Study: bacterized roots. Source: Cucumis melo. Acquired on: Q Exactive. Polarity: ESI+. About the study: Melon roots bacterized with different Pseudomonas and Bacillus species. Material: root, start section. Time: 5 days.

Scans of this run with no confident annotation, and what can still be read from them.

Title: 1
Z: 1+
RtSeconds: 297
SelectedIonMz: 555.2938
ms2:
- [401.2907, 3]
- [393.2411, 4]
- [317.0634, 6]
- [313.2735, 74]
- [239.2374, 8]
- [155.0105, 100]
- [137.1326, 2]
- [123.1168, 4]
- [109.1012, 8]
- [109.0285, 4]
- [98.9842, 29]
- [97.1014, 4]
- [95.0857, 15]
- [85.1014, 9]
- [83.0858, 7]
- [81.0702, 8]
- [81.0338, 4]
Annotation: Likely the lipid LPI 16:0 (C25H49O12P, [M+H-H2O]+). (p = 0.83).
Assigned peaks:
  81.0702 = C6H9+
  83.0858 = C6H11+
  85.1014 = C6H13+
  95.0857 = C7H11+
  97.1014 = C7H13+
  98.9842 = H4O4P+
  109.1012 = C8H13+
  155.0105 = C3H8O5P+
  239.2374 = C16H31O+
  313.2735 = C19H37O3+
  317.0634 = C9H18O10P+
  393.2411 = C19H38O6P+

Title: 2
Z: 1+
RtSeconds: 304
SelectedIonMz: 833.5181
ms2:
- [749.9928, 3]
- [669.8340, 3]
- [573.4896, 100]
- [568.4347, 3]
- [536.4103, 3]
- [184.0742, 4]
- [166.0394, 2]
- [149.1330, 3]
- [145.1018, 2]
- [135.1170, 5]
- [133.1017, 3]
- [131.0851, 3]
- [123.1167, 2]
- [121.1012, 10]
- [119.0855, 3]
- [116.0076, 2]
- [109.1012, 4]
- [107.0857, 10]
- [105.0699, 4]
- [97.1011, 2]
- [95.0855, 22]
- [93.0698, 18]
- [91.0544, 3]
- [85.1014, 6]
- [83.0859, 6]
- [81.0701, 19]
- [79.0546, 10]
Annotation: Tentatively the lipid PI 34:3 (C43H77O13P, [M+H]+). (p = 0.52).
Assigned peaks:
  79.0546 = C6H7+
  81.0701 = C6H9+
  83.0859 = C6H11+
  85.1014 = C6H13+
  93.0698 = C7H9+
  95.0855 = C7H11+
  107.0857 = C8H11+
  109.1012 = C8H13+
  121.1012 = C9H13+
  135.1170 = C10H15+
  573.4896 = C37H65O4+

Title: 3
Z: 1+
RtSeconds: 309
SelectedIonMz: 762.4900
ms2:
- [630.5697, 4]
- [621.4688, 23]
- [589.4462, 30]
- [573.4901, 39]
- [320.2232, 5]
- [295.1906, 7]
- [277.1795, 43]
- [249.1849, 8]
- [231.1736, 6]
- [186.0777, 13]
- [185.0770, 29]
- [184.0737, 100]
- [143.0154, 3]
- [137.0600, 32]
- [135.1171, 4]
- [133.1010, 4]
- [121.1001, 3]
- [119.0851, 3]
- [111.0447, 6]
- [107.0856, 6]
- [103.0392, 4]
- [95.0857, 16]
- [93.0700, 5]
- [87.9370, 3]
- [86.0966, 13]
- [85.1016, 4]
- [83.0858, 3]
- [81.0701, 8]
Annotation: Neutral losses: C2H8NO4P to 621.4688. Low-mass fragments fit 111.0447 C6H7O2+, 107.0856 C8H11+, 95.0857 C7H11+, 93.0700 C7H9+, 86.0966 C5H12N+, 81.0701 C6H9+.

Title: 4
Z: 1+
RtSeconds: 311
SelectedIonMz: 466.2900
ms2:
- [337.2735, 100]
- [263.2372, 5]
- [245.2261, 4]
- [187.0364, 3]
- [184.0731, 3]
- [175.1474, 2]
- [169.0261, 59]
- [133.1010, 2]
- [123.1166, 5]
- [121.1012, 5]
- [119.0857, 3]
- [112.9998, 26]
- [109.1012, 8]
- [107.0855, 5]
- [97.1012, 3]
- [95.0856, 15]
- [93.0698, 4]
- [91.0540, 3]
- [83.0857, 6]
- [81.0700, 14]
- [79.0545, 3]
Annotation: Low-mass fragments fit 123.1166 C9H15+, 109.1012 C8H13+, 95.0856 C7H11+, 83.0857 C6H11+, 81.0700 C6H9+.

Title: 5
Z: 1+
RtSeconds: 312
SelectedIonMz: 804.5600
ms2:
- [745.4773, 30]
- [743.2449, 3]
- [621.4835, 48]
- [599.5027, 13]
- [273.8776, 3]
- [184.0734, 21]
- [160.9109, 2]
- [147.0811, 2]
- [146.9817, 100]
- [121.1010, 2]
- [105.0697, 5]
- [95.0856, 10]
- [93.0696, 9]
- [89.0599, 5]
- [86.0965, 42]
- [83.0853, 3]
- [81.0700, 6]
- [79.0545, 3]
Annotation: Low-mass fragments fit 95.0856 C7H11+, 93.0696 C7H9+, 86.0965 C5H12N+, 81.0700 C6H9+.

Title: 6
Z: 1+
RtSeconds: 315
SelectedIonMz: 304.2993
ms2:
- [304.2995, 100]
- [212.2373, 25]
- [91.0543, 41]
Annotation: [M]+ of C21H38N: Benzododecinium, CCCCCCCCCCCC[N+](C)(C)Cc1ccccc1, or an isomer much like it. Likely class: Benzene and substituted derivatives. (p = 0.97).
Ranked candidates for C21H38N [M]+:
  Benzododecinium, CCCCCCCCCCCC[N+](C)(C)Cc1ccccc1: 0.97
  something else: 0.03
Assigned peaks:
  91.0543 = C7H7+
  212.2373 = C14H30N+
  304.2995 = C21H38N+ precursor

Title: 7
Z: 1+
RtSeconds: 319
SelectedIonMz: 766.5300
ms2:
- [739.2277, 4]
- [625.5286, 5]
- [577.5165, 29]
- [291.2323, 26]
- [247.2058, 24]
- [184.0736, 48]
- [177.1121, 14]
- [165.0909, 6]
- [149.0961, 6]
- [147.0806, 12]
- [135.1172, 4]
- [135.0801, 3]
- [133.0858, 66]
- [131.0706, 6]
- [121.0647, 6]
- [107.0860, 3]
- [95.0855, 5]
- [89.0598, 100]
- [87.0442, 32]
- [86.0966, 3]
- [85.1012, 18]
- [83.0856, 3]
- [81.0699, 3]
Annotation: Low-mass fragments fit 149.0961 C10H13O+, 133.0858 C6H13O3+, 131.0706 C6H11O3+, 121.0647 C8H9O+, 95.0855 C7H11+, 89.0598 C4H9O2+, 87.0442 C4H7O2+, 85.1012 C6H13+.

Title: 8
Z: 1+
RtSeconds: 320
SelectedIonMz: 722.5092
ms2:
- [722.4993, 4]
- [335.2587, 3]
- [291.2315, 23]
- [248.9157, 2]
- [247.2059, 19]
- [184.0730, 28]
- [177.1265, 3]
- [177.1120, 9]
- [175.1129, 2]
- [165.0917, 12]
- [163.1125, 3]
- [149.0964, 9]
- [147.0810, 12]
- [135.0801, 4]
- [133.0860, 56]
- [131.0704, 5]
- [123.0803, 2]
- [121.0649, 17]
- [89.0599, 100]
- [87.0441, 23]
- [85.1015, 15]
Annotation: Likely formula C37H68O12 ([M+NH4]+, ion C37H72NO12+). (p = 0.76).
Ranked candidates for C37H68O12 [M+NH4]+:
  CCCCCCCCCc1ccc(OCCOCCOCCOCCOCCOCCOCCOCCOCCOCCOCCO)cc1: 0.26
  CCCCCCC(C)(C)c1ccc(OCCOCCOCCOCCOCCOCCOCCOCCOCCOCCOCCO)cc1: 0.08
  something else: 0.66
Assigned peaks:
  85.1015 = C6H13+
  87.0441 = C4H7O2+
  89.0599 = C4H9O2+
  121.0649 = C8H9O+
  131.0704 = C6H11O3+
  133.0860 = C6H13O3+
  147.0810 = C10H11O+
  149.0964 = C10H13O+
  165.0917 = C10H13O2+
  177.1120 = C8H17O4+
  184.0730 = C9H12O4+•
  247.2059 = C17H27O+
  291.2315 = C19H31O2+
  722.4993 = C37H72NO12+ precursor

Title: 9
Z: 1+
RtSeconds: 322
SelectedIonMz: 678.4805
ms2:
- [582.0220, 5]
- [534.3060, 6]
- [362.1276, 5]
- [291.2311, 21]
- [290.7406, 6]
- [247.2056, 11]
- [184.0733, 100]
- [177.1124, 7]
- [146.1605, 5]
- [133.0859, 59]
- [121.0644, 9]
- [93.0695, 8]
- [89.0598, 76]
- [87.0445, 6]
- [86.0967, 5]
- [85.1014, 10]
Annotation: Low-mass fragments fit 133.0859 C6H13O3+, 93.0695 C7H9+, 89.0598 C4H9O2+, 87.0445 C4H7O2+, 85.1014 C6H13+.

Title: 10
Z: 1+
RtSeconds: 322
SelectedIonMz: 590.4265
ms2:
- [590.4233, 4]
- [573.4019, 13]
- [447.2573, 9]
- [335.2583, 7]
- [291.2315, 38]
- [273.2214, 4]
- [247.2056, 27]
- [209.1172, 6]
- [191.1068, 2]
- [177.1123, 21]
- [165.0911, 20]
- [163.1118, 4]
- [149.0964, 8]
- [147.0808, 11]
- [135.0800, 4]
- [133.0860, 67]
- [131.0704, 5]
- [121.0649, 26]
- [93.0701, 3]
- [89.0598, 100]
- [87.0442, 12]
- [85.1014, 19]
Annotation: [M+NH4]+ of C31H56O9; a weak lead is CCCCCCCCCc1ccc(OCCOCCOCCOCCOCCOCCOCCOCCO)cc1 or something close to it. Likely class: Phenol ethers. (p = 0.52).
Ranked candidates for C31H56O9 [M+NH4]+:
  CCCCCCCCCc1ccc(OCCOCCOCCOCCOCCOCCOCCOCCO)cc1: 0.30
  CCCCCCC(C)(C)c1ccc(OCCOCCOCCOCCOCCOCCOCCOCCO)cc1: 0.20
  something else: 0.50
Assigned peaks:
  85.1014 = C6H13+
  87.0442 = C4H7O2+
  121.0649 = C8H9O+
  131.0704 = C6H11O3+
  135.0800 = C9H11O+
  147.0808 = C10H11O+
  149.0964 = C10H13O+
  163.1118 = C11H15O+
  165.0911 = C10H13O2+
  209.1172 = C12H17O3+
  247.2056 = C17H27O+
  291.2315 = C19H31O2+
  447.2573 = C22H39O9+
  573.4019 = C31H57O9+
  590.4233 = C31H60NO9+ precursor

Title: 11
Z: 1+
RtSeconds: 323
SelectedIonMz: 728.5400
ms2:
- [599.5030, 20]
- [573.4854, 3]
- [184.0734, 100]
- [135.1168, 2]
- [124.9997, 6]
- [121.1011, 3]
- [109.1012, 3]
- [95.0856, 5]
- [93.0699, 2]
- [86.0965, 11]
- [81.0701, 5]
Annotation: Low-mass fragments fit 95.0856 C7H11+, 86.0965 C5H12N+.

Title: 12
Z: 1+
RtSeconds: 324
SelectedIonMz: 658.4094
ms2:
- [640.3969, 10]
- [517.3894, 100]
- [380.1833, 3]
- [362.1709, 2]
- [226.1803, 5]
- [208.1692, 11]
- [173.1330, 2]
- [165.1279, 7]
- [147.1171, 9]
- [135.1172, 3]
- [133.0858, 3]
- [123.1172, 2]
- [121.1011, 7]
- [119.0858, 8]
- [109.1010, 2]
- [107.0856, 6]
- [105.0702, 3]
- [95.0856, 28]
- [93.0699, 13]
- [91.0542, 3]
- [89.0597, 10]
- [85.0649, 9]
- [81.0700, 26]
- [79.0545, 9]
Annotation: Ion formula probably C34H61NO9P+.
Assigned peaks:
  79.0545 = C6H7+
  81.0700 = C6H9+
  85.0649 = C5H9O+
  93.0699 = C7H9+
  95.0856 = C7H11+
  107.0856 = C8H11+
  119.0858 = C9H11+
  121.1011 = C9H13+
  147.1171 = C11H15+
  165.1279 = C11H17O+
  208.1692 = C13H22NO+
  226.1803 = C13H24NO2+
  517.3894 = C32H53O5+
  640.3969 = C34H59NO8P+

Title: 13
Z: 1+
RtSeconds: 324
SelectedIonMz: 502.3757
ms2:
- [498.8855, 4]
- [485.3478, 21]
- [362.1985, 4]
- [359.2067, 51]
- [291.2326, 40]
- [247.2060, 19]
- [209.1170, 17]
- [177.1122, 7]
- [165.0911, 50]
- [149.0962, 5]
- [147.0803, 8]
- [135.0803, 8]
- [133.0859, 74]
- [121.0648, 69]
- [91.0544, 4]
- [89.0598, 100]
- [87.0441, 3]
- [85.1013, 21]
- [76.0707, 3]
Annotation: [M+NH4]+ of C27H48O7; a weak lead is CCCCCCCCCc1ccc(OCCOCCOCCOCCOCCOCCO)cc1 or something close to it. Likely class: Benzene and substituted derivatives. (p = 0.51).
Ranked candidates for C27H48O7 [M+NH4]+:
  CCCCCCC(C)(C)c1ccc(OCCOCCOCCOCCOCCOCCO)cc1: 0.21
  CCCCCCCCCc1ccc(OCCOCCOCCOCCOCCOCCO)cc1: 0.14
  something else: 0.65
Assigned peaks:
  85.1013 = C6H13+
  91.0544 = C7H7+
  121.0648 = C8H9O+
  135.0803 = C9H11O+
  147.0803 = C10H11O+
  149.0962 = C10H13O+
  165.0911 = C10H13O2+
  209.1170 = C12H17O3+
  247.2060 = C17H27O+
  359.2067 = C18H31O7+
  485.3478 = C27H49O7+

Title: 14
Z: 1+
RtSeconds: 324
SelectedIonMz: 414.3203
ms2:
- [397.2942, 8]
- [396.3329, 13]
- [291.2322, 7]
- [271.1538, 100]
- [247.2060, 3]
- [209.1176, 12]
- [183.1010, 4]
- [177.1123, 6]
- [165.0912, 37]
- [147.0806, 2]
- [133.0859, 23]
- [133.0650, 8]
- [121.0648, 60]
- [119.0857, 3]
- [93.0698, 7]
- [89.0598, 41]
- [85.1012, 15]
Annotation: Likely formula C23H40O5 ([M+NH4]+, ion C23H44NO5+). (p = 0.99).
Ranked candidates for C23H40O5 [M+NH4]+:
  CCCCCCC(C)(C)c1ccc(OCCOCCOCCOCCO)cc1: 0.30
  something else: 0.70
Assigned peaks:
  85.1012 = C6H13+
  93.0698 = C7H9+
  121.0648 = C8H9O+
  133.0650 = C9H9O+
  165.0912 = C10H13O2+
  209.1176 = C12H17O3+
  271.1538 = C14H23O5+
  397.2942 = C23H41O5+

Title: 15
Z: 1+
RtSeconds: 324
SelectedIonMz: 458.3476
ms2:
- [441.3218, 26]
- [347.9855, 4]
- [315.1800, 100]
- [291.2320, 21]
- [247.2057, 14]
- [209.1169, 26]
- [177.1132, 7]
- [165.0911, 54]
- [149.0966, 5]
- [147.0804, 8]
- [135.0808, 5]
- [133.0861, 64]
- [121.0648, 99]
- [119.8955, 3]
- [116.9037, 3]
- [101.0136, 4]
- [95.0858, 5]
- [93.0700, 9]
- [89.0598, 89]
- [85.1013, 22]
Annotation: [M+NH4]+ of C25H44O6; a weak lead is CCCCCCCCCc1ccc(OCCOCCOCCOCCOCCO)cc1 or something close to it. Likely class: Benzene and substituted derivatives. (p = 0.51).
Ranked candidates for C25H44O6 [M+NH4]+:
  CCCCCCC(C)(C)c1ccc(OCCOCCOCCOCCOCCO)cc1: 0.28
  CCCCCCCCCc1ccc(OCCOCCOCCOCCOCCO)cc1: 0.14
  something else: 0.58
Assigned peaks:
  85.1013 = C6H13+
  93.0700 = C7H9+
  95.0858 = C7H11+
  121.0648 = C8H9O+
  135.0808 = C9H11O+
  147.0804 = C10H11O+
  149.0966 = C10H13O+
  165.0911 = C10H13O2+
  209.1169 = C12H17O3+
  247.2057 = C17H27O+
  315.1800 = C16H27O6+
  441.3218 = C25H45O6+

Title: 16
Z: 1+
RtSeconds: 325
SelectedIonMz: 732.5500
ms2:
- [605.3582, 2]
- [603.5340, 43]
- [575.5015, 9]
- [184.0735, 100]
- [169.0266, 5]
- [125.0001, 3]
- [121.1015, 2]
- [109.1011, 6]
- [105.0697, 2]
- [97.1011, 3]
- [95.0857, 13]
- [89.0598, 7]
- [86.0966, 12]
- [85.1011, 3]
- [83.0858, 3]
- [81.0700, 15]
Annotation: Low-mass fragments fit 109.1011 C8H13+, 95.0857 C7H11+, 89.0598 C4H9O2+, 86.0966 C5H12N+, 81.0700 C6H9+.

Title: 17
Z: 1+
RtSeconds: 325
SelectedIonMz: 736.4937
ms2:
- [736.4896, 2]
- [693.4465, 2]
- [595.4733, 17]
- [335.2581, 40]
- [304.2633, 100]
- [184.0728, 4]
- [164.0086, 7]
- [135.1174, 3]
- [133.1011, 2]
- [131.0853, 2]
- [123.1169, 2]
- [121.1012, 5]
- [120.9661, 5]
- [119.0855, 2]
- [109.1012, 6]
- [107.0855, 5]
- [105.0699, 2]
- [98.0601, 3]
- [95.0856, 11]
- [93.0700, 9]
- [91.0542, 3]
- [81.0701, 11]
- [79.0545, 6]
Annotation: [M+H]+ of C41H70NO8P; a weak lead is LNAPE 36:6|LNAPE 18:3/N-18:3, CCC=CCC=CCC=CCCCCCCCC(=O)NCCOP(=O)(O)OCC(O)COC(=O)CCCCCCCC=CCC=CCC=CCC or something close to it. Likely class: Glycerophospholipids. (p = 0.51).
Ranked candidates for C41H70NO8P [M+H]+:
  LNAPE 36:6|LNAPE 18:3/N-18:3, CCC=CCC=CCC=CCCCCCCCC(=O)NCCOP(=O)(O)OCC(O)COC(=O)CCCCCCCC=CCC=CCC=CCC: 0.51
  something else: 0.49
Assigned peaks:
  79.0545 = C6H7+
  81.0701 = C6H9+
  93.0700 = C7H9+
  95.0856 = C7H11+
  107.0855 = C8H11+
  109.1012 = C8H13+
  121.1012 = C9H13+
  184.0728 = C5H15NO4P+
  304.2633 = C20H34NO+
  335.2581 = C21H35O3+
  595.4733 = C39H63O4+
  736.4896 = C41H71NO8P+ precursor

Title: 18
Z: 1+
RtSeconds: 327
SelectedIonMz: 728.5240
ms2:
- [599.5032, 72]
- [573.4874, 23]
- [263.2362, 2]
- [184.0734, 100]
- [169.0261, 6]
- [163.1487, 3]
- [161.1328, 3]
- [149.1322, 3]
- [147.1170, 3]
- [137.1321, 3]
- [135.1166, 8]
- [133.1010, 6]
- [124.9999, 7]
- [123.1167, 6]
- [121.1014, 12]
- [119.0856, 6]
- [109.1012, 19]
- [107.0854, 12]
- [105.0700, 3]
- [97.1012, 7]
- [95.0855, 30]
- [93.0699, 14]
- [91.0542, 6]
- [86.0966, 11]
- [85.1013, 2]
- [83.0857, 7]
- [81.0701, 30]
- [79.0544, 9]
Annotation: Ion formula probably C40H75NO8P+. (p = 0.58).
Assigned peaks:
  79.0544 = C6H7+
  81.0701 = C6H9+
  83.0857 = C6H11+
  86.0966 = C5H12N+
  91.0542 = C7H7+
  93.0699 = C7H9+
  95.0855 = C7H11+
  97.1012 = C7H13+
  107.0854 = C8H11+
  109.1012 = C8H13+
  119.0856 = C9H11+
  121.1014 = C9H13+
  123.1167 = C9H15+
  124.9999 = C2H6O4P+
  133.1010 = C10H13+
  135.1166 = C10H15+
  169.0261 = C4H10O5P+
  184.0734 = C5H15NO4P+
  573.4874 = C37H65O4+
  599.5032 = C39H67O4+

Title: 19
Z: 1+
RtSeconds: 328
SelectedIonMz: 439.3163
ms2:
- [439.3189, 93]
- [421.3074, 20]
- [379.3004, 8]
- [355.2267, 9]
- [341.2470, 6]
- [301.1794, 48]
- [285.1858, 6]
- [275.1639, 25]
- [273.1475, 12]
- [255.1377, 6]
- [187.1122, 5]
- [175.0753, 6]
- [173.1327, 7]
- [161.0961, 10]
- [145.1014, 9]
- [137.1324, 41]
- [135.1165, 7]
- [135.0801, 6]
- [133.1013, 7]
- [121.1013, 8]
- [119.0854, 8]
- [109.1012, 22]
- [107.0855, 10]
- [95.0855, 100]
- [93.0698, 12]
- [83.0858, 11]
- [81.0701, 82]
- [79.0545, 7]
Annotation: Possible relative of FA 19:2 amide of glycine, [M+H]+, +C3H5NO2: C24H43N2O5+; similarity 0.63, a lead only. Ranked ion formulas (unconfirmed): C24H43N2O5+, score 0.87. The first would be C24H42N2O5 as [M+H]+. Assuming C24H43N2O5+: fragments: 421.3074 C24H41N2O4+, 341.2470 C23H33O2+, 187.1122 C13H15O+, 175.0753 C11H11O2+, 173.1327 C13H17+, 161.0961 C11H13O+, 145.1014 C11H13+, 137.1324 C10H17+, 135.1165 C10H15+, 135.0801 C9H11O+, 133.1013 C10H13+, 121.1013 C9H13+, 119.0854 C9H11+, 109.1012 C8H13+, 107.0855 C8H11+, 95.0855 C7H11+, 93.0698 C7H9+, 83.0858 C6H11+, 81.0701 C6H9+, 79.0545 C6H7+.
